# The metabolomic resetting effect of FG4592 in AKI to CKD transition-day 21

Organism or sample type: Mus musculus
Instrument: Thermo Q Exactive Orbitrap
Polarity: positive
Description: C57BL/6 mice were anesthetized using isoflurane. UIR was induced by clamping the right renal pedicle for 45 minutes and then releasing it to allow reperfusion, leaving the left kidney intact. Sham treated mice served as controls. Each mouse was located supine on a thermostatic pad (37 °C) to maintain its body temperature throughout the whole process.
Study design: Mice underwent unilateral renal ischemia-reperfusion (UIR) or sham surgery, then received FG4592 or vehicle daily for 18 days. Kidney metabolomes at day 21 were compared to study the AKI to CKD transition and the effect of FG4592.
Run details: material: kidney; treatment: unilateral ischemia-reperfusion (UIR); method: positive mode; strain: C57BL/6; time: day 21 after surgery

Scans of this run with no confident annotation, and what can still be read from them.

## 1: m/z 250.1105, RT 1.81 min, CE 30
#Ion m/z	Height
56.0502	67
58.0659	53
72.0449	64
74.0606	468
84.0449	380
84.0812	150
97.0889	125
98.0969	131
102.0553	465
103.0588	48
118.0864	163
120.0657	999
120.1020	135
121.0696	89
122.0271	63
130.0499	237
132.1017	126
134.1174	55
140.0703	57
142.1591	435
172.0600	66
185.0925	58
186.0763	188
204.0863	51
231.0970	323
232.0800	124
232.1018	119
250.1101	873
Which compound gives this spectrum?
Ion formula probably C9H17N2O6+. Class: Carboxylic acids and derivatives. What was isolated is the M+1 isotope of that ion.

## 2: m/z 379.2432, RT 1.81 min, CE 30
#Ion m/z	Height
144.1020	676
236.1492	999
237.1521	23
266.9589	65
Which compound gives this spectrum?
Tentative formulas, best first: C17H35N2O7+ 0.84. Under C17H35N2O7+: fragments: 236.1492 C10H22NO5+, 144.1020 C7H14NO2+.

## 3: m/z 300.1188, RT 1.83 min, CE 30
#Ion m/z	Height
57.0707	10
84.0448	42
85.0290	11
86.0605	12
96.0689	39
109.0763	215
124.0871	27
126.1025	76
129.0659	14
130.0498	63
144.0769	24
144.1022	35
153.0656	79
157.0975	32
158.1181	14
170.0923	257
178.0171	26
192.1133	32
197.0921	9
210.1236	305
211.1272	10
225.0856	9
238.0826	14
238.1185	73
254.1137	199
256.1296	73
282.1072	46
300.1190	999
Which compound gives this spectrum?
[M+H]+ of C12H17N3O6; probably Cn1cncc1CC(NC(CCC(=O)O)C(=O)O)C(=O)O or a near isomer. Class: Carboxylic acids and derivatives.
Peak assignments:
- 84.0448: C4H6NO+
- 109.0763: C6H9N2+
- 124.0871: C6H10N3+
- 126.1025: C6H12N3+
- 129.0659: C5H9N2O2+
- 130.0498: C5H8NO3+
- 144.0769: C5H10N3O2+
- 144.1022: C7H14NO2+
- 153.0656: C7H9N2O2+
- 157.0975: C7H13N2O2+
- 158.1181: C8H16NO2+
- 170.0923: C7H12N3O2+
- 192.1133: C10H14N3O+
- 210.1236: C10H16N3O2+ loss of C2H2O4
- 238.0826: C10H12N3O4+ loss of C2H6O2
- 238.1185: C11H16N3O3+ loss of CH2O3
- 254.1137: C11H16N3O4+ loss of CH2O2
- 256.1296: C11H18N3O4+ loss of CO2
- 300.1190: precursor
Possible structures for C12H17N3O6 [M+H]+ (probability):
- Cn1cncc1CC(NC(CCC(=O)O)C(=O)O)C(=O)O 27%
- none of these 73%
